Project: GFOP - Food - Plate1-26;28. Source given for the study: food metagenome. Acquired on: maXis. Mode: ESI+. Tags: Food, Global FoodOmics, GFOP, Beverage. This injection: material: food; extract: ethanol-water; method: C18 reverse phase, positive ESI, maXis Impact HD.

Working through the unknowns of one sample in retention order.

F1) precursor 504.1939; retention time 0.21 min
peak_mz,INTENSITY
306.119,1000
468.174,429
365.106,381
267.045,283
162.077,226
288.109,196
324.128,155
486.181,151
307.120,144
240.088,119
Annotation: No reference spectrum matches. No formula scored well. Small ions: 162.077 C7H8N5+.

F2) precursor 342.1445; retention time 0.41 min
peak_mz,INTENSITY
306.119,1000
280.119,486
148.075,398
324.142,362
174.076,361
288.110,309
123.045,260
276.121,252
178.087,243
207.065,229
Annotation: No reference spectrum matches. No formula scored well.

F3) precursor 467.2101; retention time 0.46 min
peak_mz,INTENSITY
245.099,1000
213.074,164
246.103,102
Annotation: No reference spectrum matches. No formula scored well.

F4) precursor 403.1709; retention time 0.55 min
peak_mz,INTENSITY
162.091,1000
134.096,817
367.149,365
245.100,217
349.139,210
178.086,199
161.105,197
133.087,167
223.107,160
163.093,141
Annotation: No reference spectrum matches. No formula scored well. Neutral losses: 2 H2O to 367.149, 3 H2O to 349.139, C6H12O6 to 223.107. Small ions: 134.096 C9H12N+.

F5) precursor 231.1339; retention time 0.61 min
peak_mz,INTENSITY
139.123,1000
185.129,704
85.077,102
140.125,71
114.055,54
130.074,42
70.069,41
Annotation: [M+H]+ of C10H18N2O4; best candidate, uncertain: CC(C)C(NN1CCCC1C(=O)O)C(=O)O.
Peak formulas, by exact mass: 85.077 = C4H9N2+; 114.055 = C5H8NO2+; 139.123 = C8H15N2+; 185.129 = C9H17N2O2+
Structure candidates for C10H18N2O4 [M+H]+, most likely first: CC(C)C(NN1CCCC1C(=O)O)C(=O)O (0.70); 2-(1-carboxybutyldiazenyl)pentanoic acid, CCCC(N=NC(CCC)C(=O)O)C(=O)O (0.06); something else (0.24)

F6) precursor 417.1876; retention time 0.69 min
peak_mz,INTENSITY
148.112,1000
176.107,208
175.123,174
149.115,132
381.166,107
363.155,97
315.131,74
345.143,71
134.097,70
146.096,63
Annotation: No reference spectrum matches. Tentative formulas, best first: C18H29N2O9+, score 0.31. Neutral losses: 2 H2O to 381.166. Small ions: 148.112 C10H14N+, 146.096 C10H12N+, 134.097 C9H12N+.

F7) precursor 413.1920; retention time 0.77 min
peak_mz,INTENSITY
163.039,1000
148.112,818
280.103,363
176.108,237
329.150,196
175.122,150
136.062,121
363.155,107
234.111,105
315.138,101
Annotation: Ion C19H29N2O8+, likely [M+H]+ of C19H28N2O8; structure open. A better scan would help confirm this.
Peak formulas, by exact mass: 136.062 = C7H8N2O+•; 148.112 = C10H14N+; 163.039 = C9H7O3+; 175.122 = C11H15N2+; 280.103 = C10H18NO8+; 329.150 = C18H21N2O4+; 363.155 = C18H23N2O6+
Structure candidates for C19H28N2O8 [M+H]+, most likely first: O=C(C=Cc1ccc(O)c(O)c1)NCCCCNCC(=O)C(O)C(O)C(O)CO (in silico) (0.13); something else (0.87)

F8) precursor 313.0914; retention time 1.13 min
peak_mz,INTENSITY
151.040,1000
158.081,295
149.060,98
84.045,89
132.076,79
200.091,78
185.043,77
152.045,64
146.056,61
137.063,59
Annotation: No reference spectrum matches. Tentative formulas, best first: C8H18N4O7P+, score 0.25. Small ions: 158.081 C7H12NO3+, 84.045 C4H6NO+.

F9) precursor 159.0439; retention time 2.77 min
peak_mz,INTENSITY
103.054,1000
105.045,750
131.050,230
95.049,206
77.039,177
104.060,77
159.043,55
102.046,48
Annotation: Tentative composition C10H7O2+. The call may need more than this one scan.
Peak formulas, by exact mass: 77.039 = C6H5+; 103.054 = C8H7+; 131.050 = C9H7O+; 159.043 = C10H7O2+ precursor
Structure candidates for C10H6O2 [M+H]+, most likely first: 1,4-Naphthoquinone, O=C1C=CC(=O)c2ccccc21 (0.19); 1,2-Naphthoquinone, O=C1C=Cc2ccccc2C1=O (0.12); something else (0.69)

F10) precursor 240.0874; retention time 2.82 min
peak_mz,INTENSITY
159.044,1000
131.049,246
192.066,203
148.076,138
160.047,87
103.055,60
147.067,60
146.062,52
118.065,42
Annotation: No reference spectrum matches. Tentative formulas, best first: C11H14NO5+, score 0.89. The first would be C11H13NO5 as [M+H]+. Assuming C11H14NO5+: fragment formulas: 192.066 C10H10NO3+, 159.044 C10H7O2+, 148.076 C9H10NO+, 131.049 C9H7O+, 118.065 C8H8N+, 103.055 C8H7+.

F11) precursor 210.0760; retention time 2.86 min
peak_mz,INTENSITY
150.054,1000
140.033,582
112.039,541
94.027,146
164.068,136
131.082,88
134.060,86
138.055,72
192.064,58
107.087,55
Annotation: Tentative composition C10H12NO4+. Another ion of the same compound would help confirm this.
Peak formulas, by exact mass: 112.039 = C5H6NO2+; 134.060 = C8H8NO+; 138.055 = C7H8NO2+; 140.033 = C6H6NO3+; 150.054 = C8H8NO2+

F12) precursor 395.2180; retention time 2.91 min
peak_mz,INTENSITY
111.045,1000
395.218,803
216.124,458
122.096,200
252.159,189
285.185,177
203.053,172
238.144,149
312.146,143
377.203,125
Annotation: Ion C20H31N2O6+, likely [M+H]+ of C20H30N2O6; structure open.
Peak formulas, by exact mass: 111.045 = C6H7O2+; 122.096 = C8H12N+; 216.124 = C10H18NO4+; 238.144 = C13H20NO3+; 252.159 = C14H22NO3+; 285.185 = C19H25O2+; 312.146 = C18H20N2O3+•; 395.218 = C20H31N2O6+ precursor

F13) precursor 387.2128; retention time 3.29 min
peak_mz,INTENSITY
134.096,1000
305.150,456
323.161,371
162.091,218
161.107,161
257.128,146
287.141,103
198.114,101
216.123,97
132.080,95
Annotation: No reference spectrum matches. Tentative formulas, best first: C18H31N2O7+, score 0.60. The first would be C18H30N2O7 as [M+H]+. Assuming C18H31N2O7+: fragments: 323.161 C16H23N2O5+, 305.150 C16H21N2O4+, 257.128 C15H17N2O2+, 216.123 C10H18NO4+, 162.091 C10H12NO+, 161.107 C10H13N2+, 134.096 C9H12N+, 132.080 C9H10N+.

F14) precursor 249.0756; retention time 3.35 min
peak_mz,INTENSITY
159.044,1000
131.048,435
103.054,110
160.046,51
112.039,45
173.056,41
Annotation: Tentative composition C13H13O5+.
Peak formulas, by exact mass: 103.054 = C8H7+; 131.048 = C9H7O+; 159.044 = C10H7O2+

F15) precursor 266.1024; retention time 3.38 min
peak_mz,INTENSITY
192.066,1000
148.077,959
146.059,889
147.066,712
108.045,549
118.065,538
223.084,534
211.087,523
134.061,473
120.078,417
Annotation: Ion C13H16NO5+, likely [M+H]+ of C13H15NO5; structure open.
Peak formulas, by exact mass: 108.045 = C6H6NO+; 118.065 = C8H8N+; 134.061 = C8H8NO+; 147.066 = C6H11O4+; 148.077 = C9H10NO+; 192.066 = C10H10NO3+; 223.084 = C11H13NO4+•

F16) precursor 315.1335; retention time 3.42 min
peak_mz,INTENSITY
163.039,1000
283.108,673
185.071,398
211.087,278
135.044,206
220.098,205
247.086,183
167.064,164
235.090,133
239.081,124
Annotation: Ion C17H19N2O4+, likely [M+H]+ of C17H18N2O4; structure open. A better scan would help confirm this.
Peak formulas, by exact mass: 135.044 = C8H7O2+; 163.039 = C9H7O3+; 185.071 = C11H9N2O+; 211.087 = C13H11N2O+; 239.081 = C14H11N2O2+; 247.086 = C16H11N2O+; 283.108 = C16H15N2O3+
Structure candidates for C17H18N2O4 [M+H]+, most likely first: COC(CC(=O)c1nccc2c1[nH]c1ccccc12)C(O)CO (in silico) (0.11); something else (0.89)

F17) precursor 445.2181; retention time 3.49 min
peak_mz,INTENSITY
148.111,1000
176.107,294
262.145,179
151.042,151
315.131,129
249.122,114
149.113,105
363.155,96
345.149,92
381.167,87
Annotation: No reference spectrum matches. No formula scored well.

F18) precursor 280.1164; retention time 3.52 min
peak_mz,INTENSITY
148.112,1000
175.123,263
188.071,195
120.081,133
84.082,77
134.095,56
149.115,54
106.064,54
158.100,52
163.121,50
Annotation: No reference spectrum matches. No formula scored well. Small ions: 148.112 C10H14N+, 120.081 C8H10N+.

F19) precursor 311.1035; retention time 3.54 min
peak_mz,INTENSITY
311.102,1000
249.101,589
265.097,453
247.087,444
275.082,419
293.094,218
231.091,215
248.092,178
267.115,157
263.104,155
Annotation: Ion C17H15N2O4+, likely [M+H]+ of C17H14N2O4; structure open.

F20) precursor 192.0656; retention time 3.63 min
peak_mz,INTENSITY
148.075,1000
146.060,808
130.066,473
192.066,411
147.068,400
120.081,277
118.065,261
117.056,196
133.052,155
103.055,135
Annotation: Ion C10H10NO3+, likely [M+H]+ of C10H9NO3; structure open.
Peak formulas, by exact mass: 117.056 = C8H7N+•; 118.065 = C8H8N+; 120.081 = C8H10N+; 130.066 = C9H8N+; 133.052 = C8H7NO+•; 146.060 = C9H8NO+; 147.068 = C9H9NO+•; 148.075 = C9H10NO+; 192.066 = C10H10NO3+ precursor

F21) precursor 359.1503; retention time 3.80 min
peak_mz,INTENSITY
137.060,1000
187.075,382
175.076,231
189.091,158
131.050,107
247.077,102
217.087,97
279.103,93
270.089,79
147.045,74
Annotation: [M+H]+ of C20H22O6; a weak lead is pinoresinol, COc1cc(C2OCC3C(c4ccc(O)c(OC)c4)OCC23)ccc1O or something close to it.
Peak formulas, by exact mass: 137.060 = C8H9O2+; 175.076 = C11H11O2+; 187.075 = C12H11O2+; 189.091 = C12H13O2+; 217.087 = C13H13O3+

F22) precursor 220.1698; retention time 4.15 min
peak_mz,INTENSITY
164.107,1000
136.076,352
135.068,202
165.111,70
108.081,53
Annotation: [M+H]+ of C14H21NO; best candidate, uncertain: 6-Ethoxy-2,3,4-trimethyl-1,2,3,4-tetrahydroquinoline, CCOc1ccc2c(c1)C(C)CC(C)(C)N2. Class: Quinolines and derivatives.
Peak formulas, by exact mass: 108.081 = C7H10N+; 135.068 = C8H9NO+•; 136.076 = C8H10NO+; 164.107 = C10H14NO+
Structure candidates for C14H21NO [M+H]+, most likely first: 6-Ethoxy-2,3,4-trimethyl-1,2,3,4-tetrahydroquinoline, CCOc1ccc2c(c1)C(C)CC(C)(C)N2 (0.57); 8-ethoxy-2,2,4-trimethyl-3,4-dihydro-1H-quinoline, CCOc1cccc2c1NC(C)(C)CC2C (0.22); 7-ethoxy-2,2,4-trimethyl-3,4-dihydro-1H-quinoline, CCOc1ccc2c(c1)NC(C)(C)CC2C (0.05); 7-ethoxy-1,1,3-trimethyl-2,3-dihydroinden-4-amine, CCOc1ccc(N)c2c1C(C)(C)CC2C (0.04); something else (0.12)

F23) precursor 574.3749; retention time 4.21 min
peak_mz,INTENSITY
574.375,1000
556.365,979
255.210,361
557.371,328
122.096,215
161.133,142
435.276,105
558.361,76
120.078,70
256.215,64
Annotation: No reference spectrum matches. No formula scored well. Neutral losses: H2O to 556.365. Small ions: 161.133 C12H17+.

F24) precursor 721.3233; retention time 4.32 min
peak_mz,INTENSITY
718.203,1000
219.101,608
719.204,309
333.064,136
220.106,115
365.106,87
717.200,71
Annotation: Tentative composition C40H49O12+. Some main peaks are unassigned, so the spectrum may be mixed.

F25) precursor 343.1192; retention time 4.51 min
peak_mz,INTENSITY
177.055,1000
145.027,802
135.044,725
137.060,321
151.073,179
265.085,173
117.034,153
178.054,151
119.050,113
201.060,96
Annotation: Tentative composition C19H19O6+. A better scan would help confirm this.
Peak formulas, by exact mass: 117.034 = C8H5O+; 119.050 = C8H7O+; 135.044 = C8H7O2+; 137.060 = C8H9O2+; 177.055 = C10H9O3+
Structure candidates for C19H18O6 [M+H]+, most likely first: Decarboxylated 8,5'-diferulic acid, COc1cc(C=Cc2cc(C=CC(=O)O)cc(OC)c2O)ccc1O (0.08); COc1cc(C=Cc2cc(O)c(OC)cc2C=CC(=O)O)ccc1O (0.05); something else (0.87)

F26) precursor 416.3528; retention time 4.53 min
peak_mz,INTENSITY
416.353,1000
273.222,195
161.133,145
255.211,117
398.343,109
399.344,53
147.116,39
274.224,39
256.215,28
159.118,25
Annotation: [M+H]+ of C27H45NO2; best candidate, uncertain: Tomatidine, CC1CCC2(NC1)OC1CC3C4CCC5CC(O)CCC5(C)C4CCC3(C)C1C2C. Class: Steroids and steroid derivatives.
Peak formulas, by exact mass: 147.116 = C11H15+; 161.133 = C12H17+; 255.211 = C19H27+; 273.222 = C19H29O+; 398.343 = C27H44NO+; 416.353 = C27H46NO2+ precursor
Structure candidates for C27H45NO2 [M+H]+, most likely first: Tomatidine, CC1CCC2(NC1)OC1CC3C4CCC5CC(O)CCC5(C)C4CCC3(C)C1C2C (0.70); something else (0.30)

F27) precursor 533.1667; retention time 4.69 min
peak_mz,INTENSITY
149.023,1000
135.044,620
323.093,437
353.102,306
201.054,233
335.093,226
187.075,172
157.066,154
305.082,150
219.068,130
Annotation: [M+H]+ of C26H28O12; a weak lead is OCC1OC(OC2OC(c3ccc4c(c3)OCO4)C3COC(c4ccc5c(c4)OCO5)C23)C(O)C(O)C1O or something close to it.
Peak formulas, by exact mass: 135.044 = C8H7O2+; 149.023 = C8H5O3+; 157.066 = C11H9O+; 187.075 = C12H11O2+; 201.054 = C12H9O3+; 305.082 = C19H13O4+; 353.102 = C20H17O6+
Structure candidates for C26H28O12 [M+H]+, most likely first: OCC1OC(OC2OC(c3ccc4c(c3)OCO4)C3COC(c4ccc5c(c4)OCO5)C23)C(O)C(O)C1O (0.24); Sesaminol glucoside, OCC1OC(Oc2cc3c(cc2C2OCC4C(c5ccc6c(c5)OCO6)OCC24)OCO3)C(O)C(O)C1O (0.05); something else (0.71)

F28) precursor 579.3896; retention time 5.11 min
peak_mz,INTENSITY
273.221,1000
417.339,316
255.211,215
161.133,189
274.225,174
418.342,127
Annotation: Likely Timosaponin a1, CC1CCC2(OC1)OC1CC3C4CCC5CC(OC6OC(CO)C(O)C(O)C6O)CCC5(C)C4CCC3(C)C1C2C or a close isomer (C33H54O8, [M+H]+).
Peak formulas, by exact mass: 161.133 = C12H17+; 255.211 = C19H27+; 273.221 = C19H29O+
Structure candidates, most likely first: Timosaponin a1, CC1CCC2(OC1)OC1CC3C4CCC5CC(OC6OC(CO)C(O)C(O)C6O)CCC5(C)C4CCC3(C)C1C2C as [M+H]+ (0.18); Asparagoside B, CC(CCC1(O)OC2CC3C4CCC5CC(O)CCC5(C)C4CCC3(C)C2C1C)COC1OC(CO)C(O)C(O)C1O as [M+H-H2O]+ (0.07); something else (0.75)

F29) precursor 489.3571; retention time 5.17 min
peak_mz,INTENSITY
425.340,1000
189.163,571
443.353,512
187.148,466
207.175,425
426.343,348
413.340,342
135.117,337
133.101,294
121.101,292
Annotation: Ion C30H49O5+, likely [M+H]+ of C30H48O5; structure open. Class: Prenol lipids.
Peak formulas, by exact mass: 121.101 = C9H13+; 133.101 = C10H13+; 135.117 = C10H15+; 187.148 = C14H19+; 189.163 = C14H21+; 207.175 = C14H23O+; 413.340 = C28H45O2+; 443.353 = C29H47O3+
Structure candidates for C30H48O5 [M+H]+, most likely first: euscaphic acid, CC1CCC2(C(=O)O)CCC3(C)C(=CCC4C5(C)CC(O)C(O)C(C)(C)C5CCC43C)C2C1(C)O (0.11); bayogenin, CC1(C)CCC2(C(=O)O)CCC3(C)C(=CCC4C5(C)CC(O)C(O)C(C)(CO)C5CCC43C)C2C1 (0.04); something else (0.85)

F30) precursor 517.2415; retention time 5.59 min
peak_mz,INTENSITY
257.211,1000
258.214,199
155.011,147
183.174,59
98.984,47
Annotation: Tentatively the lipid LPI 12:0 (C21H41O12P, [M+H]+).
Peak formulas, by exact mass: 98.984 = H4O4P+; 155.011 = C3H8O5P+; 183.174 = C12H23O+; 257.211 = C15H29O3+

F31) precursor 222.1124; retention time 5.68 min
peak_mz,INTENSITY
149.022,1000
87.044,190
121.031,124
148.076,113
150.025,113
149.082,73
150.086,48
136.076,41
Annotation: Tentative composition C12H16NO3+. The call may need more than this one scan.
Peak formulas, by exact mass: 87.044 = C4H7O2+; 136.076 = C8H10NO+; 148.076 = C9H10NO+; 149.022 = C8H5O3+
Structure candidates for C12H15NO3 [M+H]+, most likely first: 4-(diethylcarbamoyl)benzoic acid, CCN(CC)C(=O)c1ccc(C(=O)O)cc1 (0.16); N,N-diethyl-1,3-benzodioxole-5-carboxamide, CCN(CC)C(=O)c1ccc2c(c1)OCO2 (0.04); something else (0.80)

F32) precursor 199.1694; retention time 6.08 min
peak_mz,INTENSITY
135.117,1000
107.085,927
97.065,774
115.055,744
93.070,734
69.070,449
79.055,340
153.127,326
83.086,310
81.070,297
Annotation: Tentatively the lipid FA 10:1 ethyl ester (C12H22O2, [M+H]+).
Peak formulas, by exact mass: 69.070 = C5H9+; 79.055 = C6H7+; 81.070 = C6H9+; 83.086 = C6H11+; 93.070 = C7H9+; 97.065 = C6H9O+; 107.085 = C8H11+; 135.117 = C10H15+; 153.127 = C10H17O+

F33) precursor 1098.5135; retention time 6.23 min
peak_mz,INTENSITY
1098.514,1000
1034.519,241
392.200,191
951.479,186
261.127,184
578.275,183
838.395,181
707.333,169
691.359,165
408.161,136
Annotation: Composition C56H76N9O10S2+; not identified further. Class: Carboxylic acids and derivatives.

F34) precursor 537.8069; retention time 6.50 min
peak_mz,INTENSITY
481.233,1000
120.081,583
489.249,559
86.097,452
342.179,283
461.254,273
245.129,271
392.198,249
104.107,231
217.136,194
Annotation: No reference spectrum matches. No formula scored well. Small ions: 120.081 C8H10N+, 104.107 C5H14NO+. Often a marker: 120.081 (phenylalanine immonium), 104.107 (choline); isomers are possible.
